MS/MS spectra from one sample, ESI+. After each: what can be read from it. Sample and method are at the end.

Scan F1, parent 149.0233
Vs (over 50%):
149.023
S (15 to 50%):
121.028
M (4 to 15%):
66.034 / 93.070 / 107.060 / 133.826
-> Neutral losses: CO to 121.028. Composition C8H5O3+; not identified further. It comes off at 7.4 min.

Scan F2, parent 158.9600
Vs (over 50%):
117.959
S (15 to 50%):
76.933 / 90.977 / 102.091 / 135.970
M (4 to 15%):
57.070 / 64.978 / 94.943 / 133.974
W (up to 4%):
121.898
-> Reads as inorganic or metal-containing ion. It comes off at 7.5 min.

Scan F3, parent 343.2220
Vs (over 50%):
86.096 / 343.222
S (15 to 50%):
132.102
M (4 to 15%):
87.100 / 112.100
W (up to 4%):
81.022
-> Ion C17H31N2O5+, likely [M+H]+ of C17H30N2O5; structure open. Class: Carboxylic acids and derivatives. A better scan would help confirm this. It comes off at 7.5 min.

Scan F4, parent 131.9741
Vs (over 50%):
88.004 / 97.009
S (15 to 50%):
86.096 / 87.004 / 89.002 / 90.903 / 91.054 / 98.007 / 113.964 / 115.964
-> Neutral losses: H2O to 113.964. No formula scored well. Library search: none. It comes off at 7.5 min.

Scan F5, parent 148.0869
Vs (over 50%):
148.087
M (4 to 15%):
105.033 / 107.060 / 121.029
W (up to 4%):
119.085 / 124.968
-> Best ion formula, uncertain: C8H10N3+. It comes off at 7.6 min.

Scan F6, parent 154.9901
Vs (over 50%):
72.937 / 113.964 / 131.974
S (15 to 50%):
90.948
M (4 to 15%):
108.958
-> Reads as inorganic or metal-containing ion. It comes off at 7.6 min.

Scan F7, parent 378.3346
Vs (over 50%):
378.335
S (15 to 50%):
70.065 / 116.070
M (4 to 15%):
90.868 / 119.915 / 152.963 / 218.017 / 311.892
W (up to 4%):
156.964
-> Small ions: 116.070 C5H10NO2+, 70.065 C4H8N+. Possible markers: 70.065 (proline immonium). No formula scored well. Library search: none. It comes off at 7.6 min.

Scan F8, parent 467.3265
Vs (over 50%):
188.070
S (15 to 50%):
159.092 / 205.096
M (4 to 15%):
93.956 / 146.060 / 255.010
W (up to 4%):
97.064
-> Tentatively the lipid FA 18:2 amide of tryptophan (C29H42N2O3, [M+H]+). It comes off at 7.6 min.

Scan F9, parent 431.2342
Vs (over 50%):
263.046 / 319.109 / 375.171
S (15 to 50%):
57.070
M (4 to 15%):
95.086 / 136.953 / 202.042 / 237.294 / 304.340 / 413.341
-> Neutral losses: C4H8 to 375.171. Ion C25H36O4P+, likely [M+H]+ of C25H35O4P; structure open. It comes off at 7.7 min.

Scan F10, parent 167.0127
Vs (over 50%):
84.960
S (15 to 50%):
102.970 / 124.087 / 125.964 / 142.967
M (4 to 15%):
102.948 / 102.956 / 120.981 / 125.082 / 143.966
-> Reads as inorganic or metal-containing ion. It comes off at 7.7 min.

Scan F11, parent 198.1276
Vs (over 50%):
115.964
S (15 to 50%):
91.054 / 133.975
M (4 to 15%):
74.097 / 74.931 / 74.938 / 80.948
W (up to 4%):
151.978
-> Composition C14H16N+; not identified further. Some main peaks are unassigned, so the spectrum may be mixed. It comes off at 7.7 min.

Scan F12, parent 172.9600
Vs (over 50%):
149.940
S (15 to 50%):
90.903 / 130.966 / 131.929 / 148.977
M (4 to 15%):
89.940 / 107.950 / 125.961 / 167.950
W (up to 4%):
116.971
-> Reads as inorganic or metal-containing ion. It comes off at 7.7 min.

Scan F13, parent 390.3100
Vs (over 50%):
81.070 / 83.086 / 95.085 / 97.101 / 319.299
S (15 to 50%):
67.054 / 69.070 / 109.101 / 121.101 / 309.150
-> Small ions: 109.101 C8H13+, 97.101 C7H13+, 95.085 C7H11+, 83.086 C6H11+, 81.070 C6H9+. No formula scored well. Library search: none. It comes off at 7.7 min.

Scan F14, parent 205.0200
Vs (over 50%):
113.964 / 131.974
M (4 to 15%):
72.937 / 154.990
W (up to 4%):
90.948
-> Reads as inorganic or metal-containing ion. It comes off at 7.7 min.

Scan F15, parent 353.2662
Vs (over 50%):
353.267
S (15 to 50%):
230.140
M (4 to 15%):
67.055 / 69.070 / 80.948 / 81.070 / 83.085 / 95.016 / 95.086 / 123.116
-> Best ion formula, uncertain: C19H38NaO4+. It comes off at 7.7 min.

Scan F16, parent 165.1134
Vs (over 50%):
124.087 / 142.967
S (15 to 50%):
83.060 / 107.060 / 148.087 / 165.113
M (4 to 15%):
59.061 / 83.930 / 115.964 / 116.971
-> Neutral losses: NH3 to 148.087. Best ion formula, uncertain: C8H13N4+. It comes off at 7.7 min.

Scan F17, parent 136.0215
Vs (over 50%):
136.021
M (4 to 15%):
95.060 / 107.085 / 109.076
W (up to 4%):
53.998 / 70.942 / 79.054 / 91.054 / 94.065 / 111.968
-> Reads as inorganic or metal-containing ion. A better scan would help confirm this. It comes off at 7.7 min.

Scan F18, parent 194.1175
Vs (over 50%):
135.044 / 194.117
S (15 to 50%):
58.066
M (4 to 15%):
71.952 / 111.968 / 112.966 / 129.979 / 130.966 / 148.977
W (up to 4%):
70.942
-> Neutral losses: C3H9N to 135.044. [M]+ of C11H16NO2; best candidate, uncertain: (4-carboxyphenyl)methyl-trimethylazanium, C[N+](C)(C)Cc1ccc(C(=O)O)cc1. It comes off at 7.8 min.
Candidates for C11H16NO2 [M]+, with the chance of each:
- (4-carboxyphenyl)methyl-trimethylazanium, C[N+](C)(C)Cc1ccc(C(=O)O)cc1 (0.53)
- other (0.47)

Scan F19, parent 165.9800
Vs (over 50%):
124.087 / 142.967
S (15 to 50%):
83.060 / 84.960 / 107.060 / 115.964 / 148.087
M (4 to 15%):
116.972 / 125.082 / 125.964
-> Reads as inorganic or metal-containing ion. A better scan would help confirm this. It comes off at 7.8 min.

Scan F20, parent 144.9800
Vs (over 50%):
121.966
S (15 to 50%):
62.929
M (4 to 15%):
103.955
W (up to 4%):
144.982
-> Reads as inorganic or metal-containing ion. A better scan would help confirm this. It comes off at 7.8 min.

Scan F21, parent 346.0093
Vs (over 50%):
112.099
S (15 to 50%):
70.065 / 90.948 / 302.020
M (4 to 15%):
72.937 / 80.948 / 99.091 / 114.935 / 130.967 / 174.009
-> Neutral losses: CO2 to 302.020. Small ions: 99.091 C5H11N2+, 70.065 C4H8N+. Possible markers: 70.065 (proline immonium). No formula scored well. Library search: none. It comes off at 7.8 min.

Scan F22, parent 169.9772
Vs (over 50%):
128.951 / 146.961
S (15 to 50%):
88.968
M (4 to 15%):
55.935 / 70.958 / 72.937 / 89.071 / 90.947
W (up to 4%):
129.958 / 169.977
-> Reads as inorganic or metal-containing ion. It comes off at 7.8 min.

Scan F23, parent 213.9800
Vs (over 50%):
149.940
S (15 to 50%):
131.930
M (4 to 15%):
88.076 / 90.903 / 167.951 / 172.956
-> Reads as inorganic or metal-containing ion. It comes off at 7.9 min.

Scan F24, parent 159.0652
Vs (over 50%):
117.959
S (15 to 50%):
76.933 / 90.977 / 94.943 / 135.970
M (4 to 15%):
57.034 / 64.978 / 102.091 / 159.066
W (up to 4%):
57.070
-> Reads as inorganic or metal-containing ion. It comes off at 7.9 min.

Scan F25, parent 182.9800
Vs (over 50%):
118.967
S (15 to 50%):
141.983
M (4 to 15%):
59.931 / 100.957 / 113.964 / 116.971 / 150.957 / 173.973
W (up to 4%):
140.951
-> Reads as inorganic or metal-containing ion. It comes off at 7.9 min.

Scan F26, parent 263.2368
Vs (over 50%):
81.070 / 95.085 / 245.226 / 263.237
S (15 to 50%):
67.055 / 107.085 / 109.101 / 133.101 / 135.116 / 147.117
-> Neutral losses: H2O to 245.226. Composition C18H31O+; not identified further. It comes off at 8.0 min.

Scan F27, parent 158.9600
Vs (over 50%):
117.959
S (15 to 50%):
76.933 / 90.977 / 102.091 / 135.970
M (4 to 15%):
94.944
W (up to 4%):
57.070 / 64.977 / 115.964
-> Reads as inorganic or metal-containing ion. It comes off at 8.0 min.

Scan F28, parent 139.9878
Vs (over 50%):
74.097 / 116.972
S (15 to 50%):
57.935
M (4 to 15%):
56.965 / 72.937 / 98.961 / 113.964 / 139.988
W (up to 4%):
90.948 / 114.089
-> Reads as inorganic or metal-containing ion. A better scan would help confirm this. It comes off at 8.0 min.

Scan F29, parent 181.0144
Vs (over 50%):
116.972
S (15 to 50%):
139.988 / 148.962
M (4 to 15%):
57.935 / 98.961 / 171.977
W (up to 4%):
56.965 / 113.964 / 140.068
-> Reads as inorganic or metal-containing ion. It comes off at 8.0 min.

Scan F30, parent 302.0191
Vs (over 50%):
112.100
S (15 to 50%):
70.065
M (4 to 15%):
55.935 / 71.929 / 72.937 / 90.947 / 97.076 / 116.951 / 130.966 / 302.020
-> Small ions: 97.076 C5H9N2+, 70.065 C4H8N+. Possible markers: 70.065 (proline immonium). No formula scored well. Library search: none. It comes off at 8.1 min.

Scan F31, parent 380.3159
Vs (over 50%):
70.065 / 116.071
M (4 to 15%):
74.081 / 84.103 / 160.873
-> Ion C23H42NO3+, likely [M+H]+ of C23H41NO3; structure open. Class: Carboxylic acids and derivatives. It comes off at 8.1 min.

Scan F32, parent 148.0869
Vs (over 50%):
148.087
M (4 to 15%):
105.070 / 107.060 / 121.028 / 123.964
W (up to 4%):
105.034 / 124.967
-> Best ion formula, uncertain: C8H10N3+. It comes off at 8.1 min.

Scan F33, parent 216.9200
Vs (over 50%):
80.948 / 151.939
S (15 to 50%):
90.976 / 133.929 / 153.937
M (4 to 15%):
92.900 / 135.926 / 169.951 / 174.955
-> Reads as inorganic or metal-containing ion. It comes off at 8.1 min.

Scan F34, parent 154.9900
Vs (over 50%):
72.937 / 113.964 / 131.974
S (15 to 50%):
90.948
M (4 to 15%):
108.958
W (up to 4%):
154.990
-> Reads as inorganic or metal-containing ion. It comes off at 8.1 min.

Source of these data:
Species: Homo sapiens
MS platform: Q Exactive
Preparation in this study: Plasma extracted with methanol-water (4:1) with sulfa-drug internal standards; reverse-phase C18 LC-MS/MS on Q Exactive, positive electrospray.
This injection: time: Visit2; material: blood plasma; sampling clock time: 17:20; extract: methanol-water (4:1); clinical group: sleep deprivation; method: C18 positive mode Q Exactive
Data set: ONR Primary - Human-Plasma
MassIVE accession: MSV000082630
